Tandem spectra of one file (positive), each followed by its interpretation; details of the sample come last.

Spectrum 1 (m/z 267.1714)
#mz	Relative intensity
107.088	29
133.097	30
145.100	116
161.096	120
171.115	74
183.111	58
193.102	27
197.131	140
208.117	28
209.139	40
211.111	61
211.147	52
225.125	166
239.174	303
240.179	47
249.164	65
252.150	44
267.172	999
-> Best ion formula, uncertain: C19H23O+. A better scan would help confirm this. Eluted at 6.0 min.
Annotated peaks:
- 267.172 precursor
- 249.164 C19H21+ loss of H2O
- 225.125 C16H17O+ loss of C3H6
- 211.147 C16H19+ loss of C3H4O
- 211.111 C15H15O+ loss of C4H8
- 197.131 C15H17+ loss of C4H6O
- 193.102 C15H13+ loss of C4H10O
- 171.115 C13H15+ loss of C6H8O
- 161.096 C11H13O+
- 145.100 C11H13+
Structure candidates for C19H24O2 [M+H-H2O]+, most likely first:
- 0.07 Methyltrienolone, CC1(O)CCC2C3CCC4=CC(=O)CCC4=C3C=CC21C
- 0.03 CC1(O)CCC2C3CCC4=CCC(=O)CC4=C3C=CC21C
- 0.90 other

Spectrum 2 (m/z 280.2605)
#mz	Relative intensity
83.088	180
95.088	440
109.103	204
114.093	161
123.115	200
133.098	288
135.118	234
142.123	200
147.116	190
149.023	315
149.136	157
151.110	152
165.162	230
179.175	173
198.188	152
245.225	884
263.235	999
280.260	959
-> Tentatively the lipid FA 18:2 amide (C18H33NO, [M+H]+). A better scan would help confirm this. Eluted at 5.9 min.
Annotated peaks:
- 280.260 precursor
- 263.235 C18H31O+ loss of NH3
- 245.225 C18H29+ loss of H2O + NH3
- 165.162 C12H21+
- 151.110 C10H15O+
- 147.116 C11H15+
- 142.123 C8H16NO+
- 135.118 C10H15+
- 123.115 C9H15+
- 114.093 C6H12NO+
- 109.103 C8H13+

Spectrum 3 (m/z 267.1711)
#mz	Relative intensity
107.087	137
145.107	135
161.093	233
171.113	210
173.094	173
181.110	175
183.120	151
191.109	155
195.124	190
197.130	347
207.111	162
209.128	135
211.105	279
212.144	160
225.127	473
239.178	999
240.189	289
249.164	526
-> Best ion formula, uncertain: C19H23O+. A better scan would help confirm this. Eluted at 6.0 min.

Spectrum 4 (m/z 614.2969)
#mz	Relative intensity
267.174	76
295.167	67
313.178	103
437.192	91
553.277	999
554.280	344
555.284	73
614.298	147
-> Best ion formula, uncertain: C33H44NO10+. A better scan would help confirm this. Eluted at 6.0 min.
Annotated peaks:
- 614.298 precursor
- 553.277 C32H41O8+ loss of CH3NO2
- 437.192 C26H29O6+
- 313.178 C20H25O3+
- 295.167 C20H23O2+
- 267.174 C19H23O+

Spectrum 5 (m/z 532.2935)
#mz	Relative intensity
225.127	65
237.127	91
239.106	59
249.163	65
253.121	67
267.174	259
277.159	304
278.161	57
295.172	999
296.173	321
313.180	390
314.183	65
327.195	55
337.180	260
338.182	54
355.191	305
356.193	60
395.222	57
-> Likely formula C29H38O8 ([M+NH4]+, ion C29H42NO8+). A better scan would help confirm this. Eluted at 5.8 min.
Annotated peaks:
- 395.222 C25H31O4+
- 355.191 C22H27O4+
- 337.180 C22H25O3+
- 327.195 C21H27O3+
- 313.180 C20H25O3+
- 277.159 C20H21O+
- 267.174 C19H23O+
- 253.121 C17H17O2+
- 249.163 C19H21+
- 239.106 C16H15O2+
- 237.127 C17H17O+
- 225.127 C16H17O+

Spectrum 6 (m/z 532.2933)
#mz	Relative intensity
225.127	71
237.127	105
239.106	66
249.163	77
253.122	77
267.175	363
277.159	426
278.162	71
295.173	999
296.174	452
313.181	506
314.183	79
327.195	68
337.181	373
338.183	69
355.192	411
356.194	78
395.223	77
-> Likely formula C29H38O8 ([M+NH4]+, ion C29H42NO8+). A better scan would help confirm this. Eluted at 5.8 min.
Annotated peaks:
- 395.223 C25H31O4+
- 355.192 C22H27O4+
- 327.195 C21H27O3+
- 313.181 C20H25O3+
- 295.173 C13H27O7+
- 277.159 C20H21O+
- 267.175 C19H23O+
- 253.122 C17H17O2+
- 249.163 C19H21+
- 239.106 C16H15O2+
- 237.127 C17H17O+
- 225.127 C16H17O+

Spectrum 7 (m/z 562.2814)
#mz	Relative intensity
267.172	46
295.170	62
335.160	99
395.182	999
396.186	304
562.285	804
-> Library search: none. Ranked ion formulas (unconfirmed): C33H40NO7+ 0.29. Eluted at 5.9 min.

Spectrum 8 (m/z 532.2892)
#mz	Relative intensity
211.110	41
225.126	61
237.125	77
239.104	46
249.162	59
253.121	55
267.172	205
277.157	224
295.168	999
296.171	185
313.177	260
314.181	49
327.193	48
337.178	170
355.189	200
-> Likely formula C29H38O8 ([M+NH4]+, ion C29H42NO8+). A better scan would help confirm this. Eluted at 6.1 min.
Annotated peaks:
- 355.189 C22H27O4+
- 337.178 C22H25O3+
- 327.193 C21H27O3+
- 313.177 C20H25O3+
- 295.168 C20H23O2+
- 277.157 C20H21O+
- 267.172 C19H23O+
- 253.121 C17H17O2+
- 249.162 C19H21+
- 239.104 C16H15O2+
- 237.125 C17H17O+
- 225.126 C16H17O+
- 211.110 C15H15O+

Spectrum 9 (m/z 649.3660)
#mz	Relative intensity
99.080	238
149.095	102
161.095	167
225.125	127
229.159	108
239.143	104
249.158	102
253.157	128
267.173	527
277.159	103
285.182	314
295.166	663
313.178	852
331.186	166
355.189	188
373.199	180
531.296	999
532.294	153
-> Best ion formula, uncertain: C34H53N2O10+. This ion alone may not settle the call. Eluted at 6.0 min.
Annotated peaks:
- 532.294 C29H42NO8+
- 277.159 C20H21O+
- 267.173 C19H23O+
- 249.158 C14H21N2O2+
- 239.143 C17H19O+
- 229.159 C16H21O+
- 161.095 C11H13O+
- 149.095 C10H13O+
- 99.080 C6H11O+

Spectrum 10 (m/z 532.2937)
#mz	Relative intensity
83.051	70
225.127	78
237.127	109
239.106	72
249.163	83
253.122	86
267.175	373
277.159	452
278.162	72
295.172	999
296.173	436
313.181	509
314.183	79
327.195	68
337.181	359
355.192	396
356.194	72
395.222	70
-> Likely formula C29H38O8 ([M+NH4]+, ion C29H42NO8+). A better scan would help confirm this. Eluted at 5.8 min.
Annotated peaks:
- 395.222 C25H31O4+
- 355.192 C22H27O4+
- 327.195 C21H27O3+
- 313.181 C20H25O3+
- 295.172 C13H27O7+
- 277.159 C20H21O+
- 267.175 C19H23O+
- 253.122 C17H17O2+
- 249.163 C19H21+
- 239.106 C16H15O2+
- 237.127 C17H17O+
- 225.127 C16H17O+

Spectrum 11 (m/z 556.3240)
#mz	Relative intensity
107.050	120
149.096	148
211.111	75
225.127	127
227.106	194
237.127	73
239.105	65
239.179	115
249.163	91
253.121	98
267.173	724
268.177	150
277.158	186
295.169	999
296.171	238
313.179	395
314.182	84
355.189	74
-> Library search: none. Ranked ion formulas (unconfirmed): C32H46NO7+ 0.08; C30H47NNaO7+ 0.08. Eluted at 5.8 min.

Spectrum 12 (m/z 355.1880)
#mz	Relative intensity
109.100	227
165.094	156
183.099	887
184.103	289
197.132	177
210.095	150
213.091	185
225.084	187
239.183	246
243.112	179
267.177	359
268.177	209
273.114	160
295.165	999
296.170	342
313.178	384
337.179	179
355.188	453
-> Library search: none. Formula: undetermined. Losses from the precursor: H2O to 337.179, C2H2O to 313.178, C2H4O2 to 295.165. Eluted at 6.2 min.

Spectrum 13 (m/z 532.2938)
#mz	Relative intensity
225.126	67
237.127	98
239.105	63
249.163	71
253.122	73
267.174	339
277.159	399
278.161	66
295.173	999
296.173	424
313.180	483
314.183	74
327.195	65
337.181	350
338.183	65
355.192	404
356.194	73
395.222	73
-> Ion formula C29H42NO8+; adduct and structure open. Class: Prenol lipids. A better scan would help confirm this. Eluted at 5.8 min.
Annotated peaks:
- 395.222 C25H31O4+
- 355.192 C22H27O4+
- 337.181 C22H25O3+
- 327.195 C21H27O3+
- 313.180 C20H25O3+
- 295.173 C13H27O7+
- 277.159 C20H21O+
- 267.174 C19H23O+
- 253.122 C17H17O2+
- 249.163 C19H21+
- 239.105 C16H15O2+
- 237.127 C17H17O+
- 225.126 C16H17O+

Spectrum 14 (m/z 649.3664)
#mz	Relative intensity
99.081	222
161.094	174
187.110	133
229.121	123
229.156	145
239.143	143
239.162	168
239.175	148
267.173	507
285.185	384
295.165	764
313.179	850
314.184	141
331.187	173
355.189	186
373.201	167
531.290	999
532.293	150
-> Best ion formula, uncertain: C34H53N2O10+. This ion alone may not settle the call. Eluted at 6.0 min.
Annotated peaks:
- 373.201 C22H29O5+
- 313.179 C20H25O3+
- 295.165 C15H23N2O4+
- 285.185 C19H25O2+
- 239.175 C13H23N2O2+
- 239.143 C17H19O+
- 229.121 C15H17O2+
- 187.110 C13H15O+
- 161.094 C11H13O+
- 99.081 C6H11O+

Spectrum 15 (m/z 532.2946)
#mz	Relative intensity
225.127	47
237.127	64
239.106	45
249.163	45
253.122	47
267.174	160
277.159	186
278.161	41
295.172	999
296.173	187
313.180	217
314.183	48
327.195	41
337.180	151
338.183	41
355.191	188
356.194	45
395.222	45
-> Likely formula C29H38O8 ([M+NH4]+, ion C29H42NO8+). A better scan would help confirm this. Eluted at 5.9 min.
Annotated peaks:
- 395.222 C25H31O4+
- 355.191 C22H27O4+
- 337.180 C22H25O3+
- 327.195 C21H27O3+
- 313.180 C20H25O3+
- 277.159 C20H21O+
- 267.174 C19H23O+
- 253.122 C17H17O2+
- 249.163 C19H21+
- 239.106 C16H15O2+
- 237.127 C17H17O+
- 225.127 C16H17O+

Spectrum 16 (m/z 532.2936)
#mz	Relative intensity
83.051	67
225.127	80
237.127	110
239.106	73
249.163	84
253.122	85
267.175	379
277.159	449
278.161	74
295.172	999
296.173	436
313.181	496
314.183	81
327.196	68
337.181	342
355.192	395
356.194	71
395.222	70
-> Ion formula C29H42NO8+; adduct and structure open. Class: Prenol lipids. A better scan would help confirm this. Eluted at 5.8 min.
Annotated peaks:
- 395.222 C25H31O4+
- 355.192 C22H27O4+
- 337.181 C22H25O3+
- 327.196 C21H27O3+
- 313.181 C20H25O3+
- 295.172 C13H27O7+
- 277.159 C20H21O+
- 267.175 C19H23O+
- 253.122 C17H17O2+
- 249.163 C19H21+
- 239.106 C16H15O2+
- 237.127 C17H17O+
- 225.127 C16H17O+

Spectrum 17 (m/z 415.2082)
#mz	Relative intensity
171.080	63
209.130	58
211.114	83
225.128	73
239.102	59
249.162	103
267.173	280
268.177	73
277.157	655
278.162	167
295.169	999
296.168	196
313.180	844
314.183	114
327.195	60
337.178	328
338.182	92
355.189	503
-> Reads as calcium adduct ion (CaC18H35N2O6+). Eluted at 5.8 min.

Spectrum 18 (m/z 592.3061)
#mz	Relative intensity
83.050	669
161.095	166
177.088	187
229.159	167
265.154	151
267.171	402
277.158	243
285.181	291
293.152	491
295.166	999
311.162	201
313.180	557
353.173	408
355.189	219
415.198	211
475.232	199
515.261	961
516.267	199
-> Ion formula C31H46NO10+; adduct and structure open. A better scan would help confirm this. Eluted at 6.0 min.
Annotated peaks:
- 515.261 C29H39O8+ loss of C2H7NO2
- 475.232 C26H35O8+
- 355.189 C22H27O4+
- 353.173 C22H25O4+
- 313.180 C20H25O3+
- 311.162 C20H23O3+
- 295.166 C20H23O2+
- 293.152 C20H21O2+
- 285.181 C19H25O2+
- 277.158 C20H21O+
- 267.171 C19H23O+
- 229.159 C16H21O+
- 161.095 C11H13O+
- 83.050 C5H7O+

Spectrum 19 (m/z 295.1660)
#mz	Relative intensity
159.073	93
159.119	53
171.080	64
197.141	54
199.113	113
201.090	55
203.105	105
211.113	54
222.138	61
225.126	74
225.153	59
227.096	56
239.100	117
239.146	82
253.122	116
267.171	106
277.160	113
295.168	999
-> Best ion formula, uncertain: C20H23O2+. A better scan would help confirm this. Eluted at 6.0 min.

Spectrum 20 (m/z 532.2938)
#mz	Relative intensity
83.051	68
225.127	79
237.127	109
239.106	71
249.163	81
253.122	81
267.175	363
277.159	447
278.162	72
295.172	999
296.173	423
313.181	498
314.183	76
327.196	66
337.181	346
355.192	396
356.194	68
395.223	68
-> Likely formula C29H38O8 ([M+NH4]+, ion C29H42NO8+). A better scan would help confirm this. Eluted at 5.8 min.
Annotated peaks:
- 395.223 C25H31O4+
- 355.192 C22H27O4+
- 337.181 C22H25O3+
- 327.196 C21H27O3+
- 313.181 C20H25O3+
- 295.172 C13H27O7+
- 277.159 C20H21O+
- 267.175 C19H23O+
- 253.122 C17H17O2+
- 249.163 C19H21+
- 239.106 C16H15O2+
- 237.127 C17H17O+
- 225.127 C16H17O+

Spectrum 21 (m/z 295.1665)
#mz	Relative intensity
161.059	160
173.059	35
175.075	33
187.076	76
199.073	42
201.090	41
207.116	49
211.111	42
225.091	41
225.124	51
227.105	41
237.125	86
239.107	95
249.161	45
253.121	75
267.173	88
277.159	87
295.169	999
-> Best ion formula, uncertain: C20H23O2+. Eluted at 5.8 min.
Annotated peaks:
- 295.169 precursor
- 277.159 C20H21O+ loss of H2O
- 267.173 C19H23O+ loss of CO
- 253.121 C17H17O2+ loss of C3H6
- 249.161 C19H21+ loss of CH2O2
- 239.107 C16H15O2+ loss of C4H8
- 237.125 C17H17O+ loss of C3H6O
- 227.105 C15H15O2+ loss of C5H8
- 225.091 C15H13O2+ loss of C5H10
- 211.111 C15H15O+ loss of C5H8O
- 207.116 C16H15+ loss of C4H8O2
- 201.090 C13H13O2+ loss of C7H10
- 199.073 C13H11O2+ loss of C7H12
- 187.076 C12H11O2+
- 175.075 C11H11O2+
- 173.059 C11H9O2+
- 161.059 C10H9O2+

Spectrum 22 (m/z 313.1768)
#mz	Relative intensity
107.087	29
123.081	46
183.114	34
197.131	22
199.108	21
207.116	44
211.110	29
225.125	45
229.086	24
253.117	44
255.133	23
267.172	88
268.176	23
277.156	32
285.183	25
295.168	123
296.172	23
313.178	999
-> Best ion formula, uncertain: C20H25O3+. A better scan would help confirm this. Eluted at 6.0 min.
Annotated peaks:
- 313.178 precursor
- 295.168 C20H23O2+ loss of H2O
- 285.183 C19H25O2+ loss of CO
- 277.156 C20H21O+ loss of 2 H2O
- 267.172 C19H23O+ loss of CH2O2
- 229.086 C14H13O3+ loss of C6H12
- 225.125 C16H17O+ loss of C4H8O2
- 211.110 C15H15O+
- 207.116 C16H15+
- 197.131 C15H17+
- 123.081 C8H11O+
- 107.087 C8H11+

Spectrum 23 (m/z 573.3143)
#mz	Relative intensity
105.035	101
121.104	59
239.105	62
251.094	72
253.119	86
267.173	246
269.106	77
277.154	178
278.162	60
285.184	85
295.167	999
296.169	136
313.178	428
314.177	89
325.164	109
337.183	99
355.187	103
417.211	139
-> Best ion formula, uncertain: C31H45N2O8+. This ion alone may not settle the call. Eluted at 5.9 min.
Annotated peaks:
- 325.164 C17H25O6+
- 285.184 C19H25O2+
- 277.154 C15H21N2O3+
- 269.106 C19H13N2+
- 239.105 C16H15O2+
- 105.035 C7H5O+

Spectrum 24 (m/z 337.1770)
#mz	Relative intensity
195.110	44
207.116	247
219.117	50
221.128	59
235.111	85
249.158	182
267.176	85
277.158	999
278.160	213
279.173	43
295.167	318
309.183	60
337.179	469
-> Reads as calcium adduct ion (CaC13H31NO6+). Eluted at 5.8 min.

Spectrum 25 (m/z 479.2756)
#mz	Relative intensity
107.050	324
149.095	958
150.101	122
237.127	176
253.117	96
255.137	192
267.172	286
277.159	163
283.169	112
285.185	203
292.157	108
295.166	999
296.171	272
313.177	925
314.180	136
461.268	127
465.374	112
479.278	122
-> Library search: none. Ranked ion formulas (unconfirmed): C25H39N2O7+ 0.67. If right, neutral C25H38N2O7, [M+H]+. Under C25H39N2O7+: main product ions: 461.268 C25H37N2O6+, 295.166 C15H23N2O4+, 292.157 C16H22NO4+, 285.185 C19H25O2+, 283.169 C19H23O2+, 255.137 C17H19O2+, 253.117 C12H17N2O4+, 237.127 C17H17O+, 149.095 C10H13O+, 107.050 C7H7O+. Losses from the precursor: H2O to 461.268. Eluted at 6.1 min.

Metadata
Source given for the study: eudicotyledons
Acquired on: Maxis II q-TOF
Study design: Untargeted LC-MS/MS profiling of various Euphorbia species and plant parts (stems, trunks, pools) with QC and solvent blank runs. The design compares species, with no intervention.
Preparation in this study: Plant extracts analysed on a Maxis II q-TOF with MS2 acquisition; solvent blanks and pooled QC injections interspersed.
Title: Various plant parts
Tags: Euphorbia, LC-MS
